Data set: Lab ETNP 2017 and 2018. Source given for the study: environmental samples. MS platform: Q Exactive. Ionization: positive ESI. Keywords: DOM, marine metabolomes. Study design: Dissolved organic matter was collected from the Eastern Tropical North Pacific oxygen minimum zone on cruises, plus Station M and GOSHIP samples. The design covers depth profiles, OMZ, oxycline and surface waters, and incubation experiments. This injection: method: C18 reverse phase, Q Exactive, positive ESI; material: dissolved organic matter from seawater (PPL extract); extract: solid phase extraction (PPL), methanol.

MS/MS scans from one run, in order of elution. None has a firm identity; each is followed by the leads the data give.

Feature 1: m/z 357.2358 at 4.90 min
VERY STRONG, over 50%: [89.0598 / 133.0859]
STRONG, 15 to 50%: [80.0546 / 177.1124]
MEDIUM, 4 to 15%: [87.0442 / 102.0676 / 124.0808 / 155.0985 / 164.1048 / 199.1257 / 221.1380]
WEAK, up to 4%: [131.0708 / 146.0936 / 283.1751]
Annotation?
By mass alone: 133.0859 C6H13O3+, 89.0598 C4H9O2+, 87.0442 C4H7O2+.

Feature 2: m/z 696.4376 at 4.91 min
VERY STRONG, over 50%: [89.0598 [C4H9O2+ (*CCOCCO)] / 133.0861 [C6H13O3+ (*CCOCCOCCO)]]
STRONG, 15 to 50%: [87.0440 [C4H7O2+] / 177.1126 [C8H17O4+ (*CCOCCOCCOCCO)]]
MEDIUM, 4 to 15%: [131.0704 [C6H11O3+]]
WEAK, up to 4%: [78.0874 / 107.0708 / 150.8861 / 402.6757 / 523.5974 / 626.4534]
What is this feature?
Likely HO-PEG15-OH, OCCOCCOCCOCCOCCOCCOCCOCCOCCOCCOCCOCCOCCOCCOCCO (C30H62O16, [M+NH4]+).
Candidates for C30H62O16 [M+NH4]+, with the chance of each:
0.89 HO-PEG15-OH, OCCOCCOCCOCCOCCOCCOCCOCCOCCOCCOCCOCCOCCOCCOCCO
0.11 something else

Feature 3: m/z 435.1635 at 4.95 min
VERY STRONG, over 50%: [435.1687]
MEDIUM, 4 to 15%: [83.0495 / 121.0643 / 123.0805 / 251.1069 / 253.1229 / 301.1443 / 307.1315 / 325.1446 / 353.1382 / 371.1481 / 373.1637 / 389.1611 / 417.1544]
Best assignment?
Mass differences fit H2O to 417.1544, CH2O2 + H2O to 371.1481. By mass alone: 123.0805 C8H11O+, 83.0495 C5H7O+.

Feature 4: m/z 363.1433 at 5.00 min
VERY STRONG, over 50%: [363.1428 [C19H23O7+ (precursor)]]
STRONG, 15 to 50%: [345.1347]
MEDIUM, 4 to 15%: [183.1167 [C14H15+] / 225.1276 [C16H17O+] / 253.1224 [C17H17O2+] / 257.1176 [C16H17O3+] / 271.1338 [C17H19O3+] / 281.1171 [C18H17O3+] / 299.1281 [C18H19O4+] / 299.1640 / 317.1390 [C18H21O5+] / 327.1218 / 327.1599 / 345.1711]
What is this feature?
Likely formula C19H22O7 ([M+H]+, ion C19H23O7+).
Candidates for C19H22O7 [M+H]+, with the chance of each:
0.12 Nagilactone C, CC(C)c1oc(=O)cc2c1C(O)C1OC(=O)C3(C)C(O)C4OC4C2(C)C13
0.88 something else

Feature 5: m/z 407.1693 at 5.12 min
VERY STRONG, over 50%: [407.1701 [C21H27O8+ (precursor)]]
STRONG, 15 to 50%: [389.1618]
MEDIUM, 4 to 15%: [143.0858 [C11H11+] / 227.1078 [C15H15O2+] / 269.1185 / 283.1330 [C18H19O3+] / 297.1478 [C19H21O3+] / 301.1059 / 301.1429 [C18H21O4+] / 325.1419 / 329.1399 / 343.1534 [C20H23O5+] / 361.1649 [C20H25O6+] / 371.1489 [C21H23O6+]]
What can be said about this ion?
Likely formula C21H26O8 ([M+H]+, ion C21H27O8+).

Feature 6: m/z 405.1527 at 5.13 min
VERY STRONG, over 50%: [405.1529 [C21H25O8+ (precursor)]]
MEDIUM, 4 to 15%: [211.1109 [C15H15O+] / 341.1392 [C20H21O5+] / 343.1533 [C20H23O5+] / 369.1317 / 387.1412 / 387.1822]
WEAK, up to 4%: [185.0962 [C13H13O+] / 253.1227 [C17H17O2+] / 295.1335 [C19H19O3+] / 299.1632 / 323.1268 / 359.1496 [C20H23O6+] / 369.1723]
Best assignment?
Best ion formula, uncertain: C21H25O8+. A better scan would help confirm this.

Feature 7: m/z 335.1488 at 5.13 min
VERY STRONG, over 50%: [335.1486 [C18H23O6+ (precursor)]]
STRONG, 15 to 50%: [159.1168 [C12H15+] / 173.0963 [C12H13O+] / 229.1222 [C15H17O2+] / 243.1384 [C16H19O2+] / 271.1335 [C17H19O3+] / 289.1441 [C17H21O4+] / 317.1403]
MEDIUM, 4 to 15%: [169.1018 [C13H13+] / 211.1120 [C15H15O+] / 215.1072 [C14H15O2+] / 225.1279 [C16H17O+] / 253.1226 [C17H17O2+] / 299.1280 [C18H19O4+]]
Best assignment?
Likely formula C18H22O6 ([M+H]+, ion C18H23O6+).

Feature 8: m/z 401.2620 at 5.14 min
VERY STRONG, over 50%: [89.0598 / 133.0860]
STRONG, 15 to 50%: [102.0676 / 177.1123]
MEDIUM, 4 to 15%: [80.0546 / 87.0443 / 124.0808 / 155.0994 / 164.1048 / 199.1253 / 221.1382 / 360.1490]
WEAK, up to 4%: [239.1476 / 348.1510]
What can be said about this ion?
By mass alone: 133.0860 C6H13O3+, 89.0598 C4H9O2+, 87.0443 C4H7O2+.

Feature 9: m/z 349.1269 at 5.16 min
VERY STRONG, over 50%: [349.1264 [C18H21O7+ (precursor)]]
STRONG, 15 to 50%: [285.1488 / 331.1172 [C18H19O6+] / 331.1547]
MEDIUM, 4 to 15%: [171.1174 [C13H15+] / 229.1225 [C15H17O2+] / 239.1440 / 243.1381 [C16H19O2+] / 257.1176 [C16H17O3+] / 257.1534 / 285.1128 [C17H17O4+] / 303.1234 [C17H19O5+] / 303.1599 / 313.1444]
Identity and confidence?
Likely formula C18H20O7 ([M+H]+, ion C18H21O7+).

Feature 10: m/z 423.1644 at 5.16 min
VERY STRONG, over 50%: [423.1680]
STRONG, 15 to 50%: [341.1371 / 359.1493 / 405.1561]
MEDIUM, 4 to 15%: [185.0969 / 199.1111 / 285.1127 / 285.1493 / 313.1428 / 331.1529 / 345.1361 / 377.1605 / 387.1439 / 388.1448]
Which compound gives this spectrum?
Mass differences fit 2 H2O to 387.1439, CH2O2 + H2O to 359.1493.

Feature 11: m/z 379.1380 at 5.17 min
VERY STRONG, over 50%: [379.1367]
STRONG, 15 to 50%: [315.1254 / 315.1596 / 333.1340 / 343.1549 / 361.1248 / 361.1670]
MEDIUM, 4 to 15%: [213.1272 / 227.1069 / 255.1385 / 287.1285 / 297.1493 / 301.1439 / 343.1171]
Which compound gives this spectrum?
Mass differences fit 2 H2O to 343.1171, CH2O2 to 333.1340.

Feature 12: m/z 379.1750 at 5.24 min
VERY STRONG, over 50%: [315.1230 [C18H19O5+] / 361.1251 / 379.1758 [C20H27O7+ (precursor)]]
STRONG, 15 to 50%: [173.0959 [C12H13O+] / 227.1068 [C15H15O2+] / 241.1221 [C16H17O2+] / 255.1384 [C17H19O2+] / 269.1173 [C17H17O3+] / 269.1537 [C18H21O2+] / 315.1597 [C19H23O4+] / 333.1335 [C18H21O6+] / 343.1172 / 343.1549 [C20H23O5+] / 361.1695]
Best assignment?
Likely formula C20H26O7 ([M+H]+, ion C20H27O7+).

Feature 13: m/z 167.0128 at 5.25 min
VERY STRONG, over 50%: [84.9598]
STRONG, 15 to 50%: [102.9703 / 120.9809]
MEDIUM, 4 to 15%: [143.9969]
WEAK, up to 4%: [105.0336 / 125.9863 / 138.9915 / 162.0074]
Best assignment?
Likely inorganic or metal-containing ion.

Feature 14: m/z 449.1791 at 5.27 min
VERY STRONG, over 50%: [431.1732]
STRONG, 15 to 50%: [95.0491 [C6H7O+] / 211.1124 [C15H15O+] / 269.1172 [C17H17O3+] / 307.1354 / 311.1655 / 325.1439 [C20H21O4+] / 339.1593 [C21H23O4+] / 349.1421 / 367.1537 [C22H23O5+] / 367.1941 / 385.1242 / 403.1372 / 413.1605 [C23H25O7+]]
Which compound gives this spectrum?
Likely formula C23H28O9 ([M+H]+, ion C23H29O9+). A better scan would help confirm this.

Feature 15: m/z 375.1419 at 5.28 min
VERY STRONG, over 50%: [375.1420 [C18H24NaO7+ (precursor)]]
MEDIUM, 4 to 15%: [283.1333 [C18H19O3+] / 311.1261 [C17H20NaO4+] / 311.1654 / 329.1390 / 357.1327 / 357.1725]
WEAK, up to 4%: [145.1016 [C11H13+] / 197.1323 [C15H17+] / 241.1231 [C16H17O2+] / 269.1165 [C17H17O3+] / 331.1511 [C17H24NaO5+] / 334.1329 / 339.1227]
Annotation?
Likely formula C18H24O7 ([M+Na]+, ion C18H24NaO7+). This ion alone may not settle the call.

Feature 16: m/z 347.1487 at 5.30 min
VERY STRONG, over 50%: [347.1486 [C19H23O6+ (precursor)]]
STRONG, 15 to 50%: [301.1460 / 329.1394 [C19H21O5+]]
MEDIUM, 4 to 15%: [145.1015 [C11H13+] / 157.1014 [C12H13+] / 173.0961 [C12H13O+] / 227.1069 [C15H15O2+] / 241.1225 [C16H17O2+] / 255.1393 / 283.1341 [C18H19O3+] / 287.1290 [C17H19O4+] / 311.1288 [C19H19O4+] / 311.1647 / 329.1761]
Annotation?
Likely formula C19H22O6 ([M+H]+, ion C19H23O6+).
Candidates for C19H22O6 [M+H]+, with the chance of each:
0.17 Gibberellic acid, C=C1CC23CC1(O)CCC2C12C=CC(O)C(C)(C(=O)O1)C2C3C(=O)O
0.06 Ponalactone A, CC(C)C1OC(=O)C=C2C1=CC1OC(=O)C3(C)C(O)C4OC4C2(C)C13
0.77 something else

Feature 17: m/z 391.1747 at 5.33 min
VERY STRONG, over 50%: [149.0235 [C8H5O3+]]
STRONG, 15 to 50%: [391.1759 [C21H27O7+ (precursor)]]
MEDIUM, 4 to 15%: [167.0338 [C8H7O4+]]
WEAK, up to 4%: [211.1119 / 223.1132 / 271.1341 / 327.1232 / 327.1602 / 345.1324 / 345.1715 / 355.1161 / 355.1547 / 373.1272 / 373.1665]
Identity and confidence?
Composition C21H27O7+; not identified further. A better scan would help confirm this.

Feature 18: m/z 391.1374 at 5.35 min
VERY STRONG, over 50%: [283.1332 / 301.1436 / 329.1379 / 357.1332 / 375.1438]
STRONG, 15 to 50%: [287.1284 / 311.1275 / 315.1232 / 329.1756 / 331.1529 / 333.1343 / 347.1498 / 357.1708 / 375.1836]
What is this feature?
Unknown.

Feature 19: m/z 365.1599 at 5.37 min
VERY STRONG, over 50%: [301.1440 [C18H21O4+] / 347.1496 [C19H23O6+] / 365.1594 [C19H25O7+ (precursor)]]
STRONG, 15 to 50%: [157.1013 [C12H13+] / 171.1170 [C13H15+] / 199.1127 [C14H15O+] / 255.1395 / 259.1328 [C16H19O3+] / 273.1127 [C16H17O4+] / 273.1491 [C17H21O3+] / 283.1344 / 301.1071 [C17H17O5+] / 319.1554 / 329.1386 [C19H21O5+]]
Identity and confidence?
Likely formula C19H24O7 ([M+H]+, ion C19H25O7+).

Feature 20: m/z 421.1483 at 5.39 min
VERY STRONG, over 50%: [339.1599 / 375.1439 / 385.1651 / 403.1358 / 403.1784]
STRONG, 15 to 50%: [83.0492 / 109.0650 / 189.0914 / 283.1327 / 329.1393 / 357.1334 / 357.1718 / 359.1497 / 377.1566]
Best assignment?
Mass differences fit CH2O2 to 375.1439, CH2O2 + H2O to 357.1334. By mass alone: 109.0650 C7H9O+, 83.0492 C5H7O+.

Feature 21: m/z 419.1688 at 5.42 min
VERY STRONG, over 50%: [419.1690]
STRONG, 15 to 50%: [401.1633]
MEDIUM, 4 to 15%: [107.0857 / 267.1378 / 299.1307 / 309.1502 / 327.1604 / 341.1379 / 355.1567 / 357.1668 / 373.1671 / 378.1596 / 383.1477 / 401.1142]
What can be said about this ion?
Composition C22H27O8+; not identified further. A better scan would help confirm this.

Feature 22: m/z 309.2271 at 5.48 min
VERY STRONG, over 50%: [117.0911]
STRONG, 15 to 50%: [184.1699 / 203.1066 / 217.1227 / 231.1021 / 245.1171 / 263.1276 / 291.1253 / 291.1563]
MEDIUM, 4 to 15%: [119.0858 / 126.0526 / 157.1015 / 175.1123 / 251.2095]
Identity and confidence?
Likely formula C15H32O6 ([M+H]+, ion C15H33O6+).

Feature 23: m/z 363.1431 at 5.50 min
VERY STRONG, over 50%: [363.1420 [C19H23O7+ (precursor)]]
STRONG, 15 to 50%: [299.1643 / 345.1342 [C19H21O6+] / 345.1695]
MEDIUM, 4 to 15%: [171.1167 [C13H15+] / 225.1268 [C16H17O+] / 257.1176 [C16H17O3+] / 257.1538 [C17H21O2+] / 271.1334 [C17H19O3+] / 281.1175 [C18H17O3+] / 281.1534 / 285.1483 [C18H21O3+] / 299.1281 [C18H19O4+] / 317.1386 [C18H21O5+]]
Best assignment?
Likely formula C19H22O7 ([M+H]+, ion C19H23O7+).

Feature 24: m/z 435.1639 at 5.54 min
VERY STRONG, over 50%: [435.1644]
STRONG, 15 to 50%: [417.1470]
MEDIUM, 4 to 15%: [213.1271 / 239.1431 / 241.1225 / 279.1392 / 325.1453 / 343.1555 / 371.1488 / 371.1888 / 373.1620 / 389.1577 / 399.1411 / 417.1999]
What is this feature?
Composition C22H27O9+; not identified further. A better scan would help confirm this.

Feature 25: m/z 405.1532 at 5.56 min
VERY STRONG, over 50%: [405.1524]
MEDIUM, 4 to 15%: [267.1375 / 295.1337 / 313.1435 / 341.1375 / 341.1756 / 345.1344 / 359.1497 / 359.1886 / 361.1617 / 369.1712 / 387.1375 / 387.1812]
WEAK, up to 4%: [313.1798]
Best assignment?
Likely metal adduct ion.

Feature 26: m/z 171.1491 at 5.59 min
VERY STRONG, over 50%: [89.0710 [C3H9N2O+] / 171.1493 [C9H19N2O+ (precursor)]]
STRONG, 15 to 50%: [88.9527]
MEDIUM, 4 to 15%: [83.0857 [C6H11+] / 148.0184]
WEAK, up to 4%: [97.0076 / 98.1045 / 100.1121 / 106.9633 / 108.0888 / 124.9737 / 125.0959 / 126.0994 / 130.0079]
Which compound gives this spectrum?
Likely formula C9H18N2O ([M+H]+, ion C9H19N2O+). A better scan would help confirm this.

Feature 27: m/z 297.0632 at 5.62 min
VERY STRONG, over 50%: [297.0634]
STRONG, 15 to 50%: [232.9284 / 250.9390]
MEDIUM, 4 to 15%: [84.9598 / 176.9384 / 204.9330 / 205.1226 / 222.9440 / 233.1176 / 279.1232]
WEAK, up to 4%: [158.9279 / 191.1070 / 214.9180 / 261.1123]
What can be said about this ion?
Likely inorganic or metal-containing ion. A better scan would help confirm this.

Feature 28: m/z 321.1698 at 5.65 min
VERY STRONG, over 50%: [257.1542 [C17H21O2+] / 285.1492 [C18H21O3+] / 303.1231 / 303.1596 [C18H23O4+] / 321.1709 [C18H25O5+ (precursor)]]
STRONG, 15 to 50%: [159.0804 [C11H11O+] / 159.1168 [C12H15+] / 171.1172 [C13H15+] / 173.0963 [C12H13O+] / 187.1119 [C13H15O+] / 215.1436 [C15H19O+] / 257.1177 [C16H17O3+] / 275.1292 / 275.1637 [C17H23O3+]]
Which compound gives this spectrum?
Likely formula C18H24O5 ([M+H]+, ion C18H25O5+).

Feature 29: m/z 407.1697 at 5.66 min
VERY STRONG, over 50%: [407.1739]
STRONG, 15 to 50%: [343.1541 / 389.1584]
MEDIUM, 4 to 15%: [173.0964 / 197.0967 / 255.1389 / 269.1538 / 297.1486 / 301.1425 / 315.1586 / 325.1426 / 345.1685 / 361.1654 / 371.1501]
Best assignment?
Mass differences fit H2O to 389.1584, CH2O2 to 361.1654, CH2O2 + H2O to 343.1541.
